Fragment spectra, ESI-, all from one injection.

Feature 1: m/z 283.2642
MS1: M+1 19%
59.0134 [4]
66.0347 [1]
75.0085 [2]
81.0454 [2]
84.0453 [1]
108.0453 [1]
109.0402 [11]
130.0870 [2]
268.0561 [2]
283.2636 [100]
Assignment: The ion is C18H35O2-. RT = 4.1 min CE 35.

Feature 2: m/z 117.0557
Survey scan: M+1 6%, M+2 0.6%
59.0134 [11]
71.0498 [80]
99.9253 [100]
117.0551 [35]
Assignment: The ion is C5H9O3-. RT = 4.1 min CE 35.

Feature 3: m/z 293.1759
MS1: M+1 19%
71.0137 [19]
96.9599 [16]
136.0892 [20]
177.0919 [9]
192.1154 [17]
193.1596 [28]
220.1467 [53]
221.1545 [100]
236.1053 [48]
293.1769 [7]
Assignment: [M-H]- of C17H26O4; probably CC(C)(C)C1=CC(O)(CCC(=O)O)C=C(C(C)(C)C)C1=O or a near isomer. Class: Prenol lipids. (p = 0.83). RT = 4.1 min CE 35.
Structure candidates for C17H26O4 [M-H]-, most likely first: CC(C)(C)C1=CC(O)(CCC(=O)O)C=C(C(C)(C)C)C1=O: 48%; something else: 52%
Annotated peaks: 71.0137: C3H3O2-; 136.0892: C9H12O-•; 177.0919: C11H13O2-; 192.1154: C12H16O2-•; 193.1596: C13H21O-; 220.1467: C14H20O2-•; 221.1545: C14H21O2- (loss of C3H4O2); 293.1769: precursor

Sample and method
Sample origin: Homo sapiens
Instrument: Thermo Orbitrap Fusion Lumos Tribrid
Material: bone marrow serum
Time: day 28 after CAR T infusion
Clinical group: leukemia, long-term responder to CD19 CAR T therapy
Treatment: CD19 CAR T cell therapy
Method: HILIC negative
Run details: sample source: Bone marrow serum
Dataset: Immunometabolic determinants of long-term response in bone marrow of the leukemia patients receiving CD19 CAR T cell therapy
